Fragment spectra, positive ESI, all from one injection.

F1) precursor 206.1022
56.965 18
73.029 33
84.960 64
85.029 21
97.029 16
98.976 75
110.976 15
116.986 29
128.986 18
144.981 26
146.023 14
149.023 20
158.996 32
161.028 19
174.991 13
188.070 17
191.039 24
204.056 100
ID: Ion formula probably C8H16NO5+. Some main peaks are unassigned, so the spectrum may be mixed. RT = 2.0 min

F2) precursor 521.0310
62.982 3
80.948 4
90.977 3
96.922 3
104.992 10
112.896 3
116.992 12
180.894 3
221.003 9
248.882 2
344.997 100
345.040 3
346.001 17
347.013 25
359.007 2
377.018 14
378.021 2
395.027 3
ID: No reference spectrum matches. Formula: undetermined. RT = 1.9 min

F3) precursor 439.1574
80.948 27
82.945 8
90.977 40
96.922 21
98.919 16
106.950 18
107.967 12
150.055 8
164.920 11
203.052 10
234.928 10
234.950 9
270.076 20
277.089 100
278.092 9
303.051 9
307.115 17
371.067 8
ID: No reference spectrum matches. Formula: undetermined. Losses from the precursor: C5H8O4 to 307.115. Low-mass fragments fit 150.055 C8H8NO2+. RT = 1.9 min

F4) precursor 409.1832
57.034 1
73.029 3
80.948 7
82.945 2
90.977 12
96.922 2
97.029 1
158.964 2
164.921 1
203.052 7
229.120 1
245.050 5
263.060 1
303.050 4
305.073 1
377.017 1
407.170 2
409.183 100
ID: Ion formula probably C19H30NaO8+. RT = 2.0 min

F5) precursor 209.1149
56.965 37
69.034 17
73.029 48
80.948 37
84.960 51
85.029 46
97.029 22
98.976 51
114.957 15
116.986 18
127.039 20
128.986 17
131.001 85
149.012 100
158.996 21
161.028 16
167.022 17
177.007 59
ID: Ion formula probably C10H18NaO3+. This spectrum alone may not be enough to confirm it. Some main peaks are unassigned, so the spectrum may be mixed. RT = 2.1 min

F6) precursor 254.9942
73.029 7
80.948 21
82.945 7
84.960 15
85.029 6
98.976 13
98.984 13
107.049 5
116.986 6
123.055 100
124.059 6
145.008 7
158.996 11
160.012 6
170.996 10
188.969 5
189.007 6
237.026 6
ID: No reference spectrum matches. Formula: undetermined. Low-mass fragments fit 73.029 C3H5O2+. RT = 2.1 min

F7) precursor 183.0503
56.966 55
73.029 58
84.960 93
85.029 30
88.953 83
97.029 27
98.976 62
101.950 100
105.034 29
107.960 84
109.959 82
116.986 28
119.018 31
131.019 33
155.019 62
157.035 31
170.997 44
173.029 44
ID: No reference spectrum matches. Formula: undetermined. Losses from the precursor: C2H4 to 155.019. RT = 2.0 min

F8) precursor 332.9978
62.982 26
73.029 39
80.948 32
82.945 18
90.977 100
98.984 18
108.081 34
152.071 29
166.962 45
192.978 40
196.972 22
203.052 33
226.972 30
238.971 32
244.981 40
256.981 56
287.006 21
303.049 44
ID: Likely inorganic or metal-containing ion. Confidence 0.65. RT = 2.0 min

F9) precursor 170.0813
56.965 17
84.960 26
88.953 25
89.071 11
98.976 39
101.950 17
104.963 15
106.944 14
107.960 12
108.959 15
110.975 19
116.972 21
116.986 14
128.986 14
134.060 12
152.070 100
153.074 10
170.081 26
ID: Likely formula C8H11NO3 ([M+H]+, ion C8H12NO3+). Some main peaks are unassigned, so the spectrum may be mixed. RT = 2.0 min

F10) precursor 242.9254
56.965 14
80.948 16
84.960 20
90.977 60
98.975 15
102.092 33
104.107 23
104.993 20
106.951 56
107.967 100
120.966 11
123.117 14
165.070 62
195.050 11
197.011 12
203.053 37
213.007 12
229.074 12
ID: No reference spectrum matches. Formula: undetermined. RT = 1.9 min

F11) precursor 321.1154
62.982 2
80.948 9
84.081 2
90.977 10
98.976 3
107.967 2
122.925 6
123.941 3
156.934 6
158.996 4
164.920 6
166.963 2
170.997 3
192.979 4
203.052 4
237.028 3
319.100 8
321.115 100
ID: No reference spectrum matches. Formula: undetermined. Low-mass fragments fit 84.081 C5H10N+. Possible markers: 84.081 (lysine or pipecolate immonium). RT = 2.0 min

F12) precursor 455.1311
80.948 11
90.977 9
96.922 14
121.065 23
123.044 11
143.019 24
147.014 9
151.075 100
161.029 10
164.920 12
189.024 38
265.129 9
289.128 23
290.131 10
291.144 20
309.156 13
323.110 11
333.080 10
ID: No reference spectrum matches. Formula: undetermined. Low-mass fragments fit 123.044 C7H7O2+, 121.065 C8H9O+. RT = 1.9 min

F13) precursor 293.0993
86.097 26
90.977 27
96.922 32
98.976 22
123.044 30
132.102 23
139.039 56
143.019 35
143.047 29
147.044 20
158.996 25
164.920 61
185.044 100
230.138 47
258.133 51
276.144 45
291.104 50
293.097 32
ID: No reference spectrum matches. Formula: undetermined. Low-mass fragments fit 139.039 C7H7O3+, 132.102 C6H14NO2+, 123.044 C7H7O2+, 86.097 C5H12N+. Possible markers: 86.097 (leucine or isoleucine immonium). RT = 1.9 min

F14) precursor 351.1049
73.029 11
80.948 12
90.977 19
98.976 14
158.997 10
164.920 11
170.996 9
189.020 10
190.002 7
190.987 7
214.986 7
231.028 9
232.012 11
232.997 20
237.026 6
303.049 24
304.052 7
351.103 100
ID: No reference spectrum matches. Formula: undetermined. Low-mass fragments fit 73.029 C3H5O2+. RT = 1.9 min

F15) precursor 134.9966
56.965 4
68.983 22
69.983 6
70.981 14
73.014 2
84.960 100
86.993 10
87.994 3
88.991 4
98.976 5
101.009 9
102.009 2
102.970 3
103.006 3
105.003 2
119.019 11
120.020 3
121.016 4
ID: Likely calcium adduct ion: CaC2H7O4+. Confidence 0.68. RT = 2.1 min

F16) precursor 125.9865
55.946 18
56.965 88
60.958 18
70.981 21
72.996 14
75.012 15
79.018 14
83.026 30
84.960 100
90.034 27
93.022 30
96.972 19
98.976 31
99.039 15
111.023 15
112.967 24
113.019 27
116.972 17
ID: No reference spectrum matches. Formula: undetermined. Losses from the precursor: HCN to 98.976. Low-mass fragments fit 79.018 C5H3O+. RT = 1.9 min

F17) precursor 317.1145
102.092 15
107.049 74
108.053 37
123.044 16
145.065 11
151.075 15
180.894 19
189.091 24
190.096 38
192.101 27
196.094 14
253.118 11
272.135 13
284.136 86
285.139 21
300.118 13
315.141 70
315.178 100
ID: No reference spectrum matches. Formula: undetermined. Low-mass fragments fit 123.044 C7H7O2+, 107.049 C7H7O+, 102.092 C5H12NO+. RT = 1.9 min

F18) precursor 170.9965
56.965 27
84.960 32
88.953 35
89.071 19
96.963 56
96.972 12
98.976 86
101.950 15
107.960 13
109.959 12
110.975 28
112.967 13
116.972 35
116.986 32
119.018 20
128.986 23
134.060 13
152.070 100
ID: Likely inorganic or metal-containing ion. Confidence 0.65. RT = 2.0 min

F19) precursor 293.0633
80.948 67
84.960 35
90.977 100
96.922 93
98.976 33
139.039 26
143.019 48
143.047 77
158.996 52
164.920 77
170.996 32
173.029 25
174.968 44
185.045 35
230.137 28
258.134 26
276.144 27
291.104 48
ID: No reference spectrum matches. Formula: undetermined. Low-mass fragments fit 139.039 C7H7O3+. RT = 2.0 min

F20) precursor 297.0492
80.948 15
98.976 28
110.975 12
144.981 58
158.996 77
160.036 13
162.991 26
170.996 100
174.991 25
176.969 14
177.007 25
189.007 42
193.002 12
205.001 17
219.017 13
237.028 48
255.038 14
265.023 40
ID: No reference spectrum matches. Formula: undetermined. Losses from the precursor: CH4O to 265.023, C2H2O to 255.038, C2H4O2 to 237.028. RT = 2.1 min

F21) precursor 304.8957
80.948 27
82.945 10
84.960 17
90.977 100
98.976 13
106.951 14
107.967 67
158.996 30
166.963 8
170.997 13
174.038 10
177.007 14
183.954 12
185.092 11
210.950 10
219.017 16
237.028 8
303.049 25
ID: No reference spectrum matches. Formula: undetermined. RT = 2.0 min

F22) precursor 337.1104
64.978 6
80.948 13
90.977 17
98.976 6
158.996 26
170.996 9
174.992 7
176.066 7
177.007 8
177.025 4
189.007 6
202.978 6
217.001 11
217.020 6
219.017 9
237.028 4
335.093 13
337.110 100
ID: Likely metal adduct ion. Confidence 0.60. RT = 2.0 min

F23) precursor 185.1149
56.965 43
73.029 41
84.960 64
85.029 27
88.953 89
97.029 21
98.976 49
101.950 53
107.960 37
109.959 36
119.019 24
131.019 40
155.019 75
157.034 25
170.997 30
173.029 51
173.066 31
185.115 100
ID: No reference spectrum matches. Formula: undetermined. RT = 2.0 min

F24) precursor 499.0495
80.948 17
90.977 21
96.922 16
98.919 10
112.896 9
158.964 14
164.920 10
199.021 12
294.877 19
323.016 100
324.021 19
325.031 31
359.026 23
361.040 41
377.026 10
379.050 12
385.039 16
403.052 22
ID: Likely formula C21H16O13 ([M+Na]+, ion C21H16NaO13+). RT = 1.9 min

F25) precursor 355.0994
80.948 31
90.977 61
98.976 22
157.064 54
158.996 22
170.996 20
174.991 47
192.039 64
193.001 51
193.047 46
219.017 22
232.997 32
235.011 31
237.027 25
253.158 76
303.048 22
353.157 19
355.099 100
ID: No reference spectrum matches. Formula: undetermined. Losses from the precursor: C6H10O5 to 193.047. RT = 1.9 min

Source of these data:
Organism or sample type: Nelumbo nucifera
Acquired on: Q Exactive
Study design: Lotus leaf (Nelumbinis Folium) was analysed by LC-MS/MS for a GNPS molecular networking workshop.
Run details: method: Q Exactive; material: leaf
Dataset: Workshop molecular network
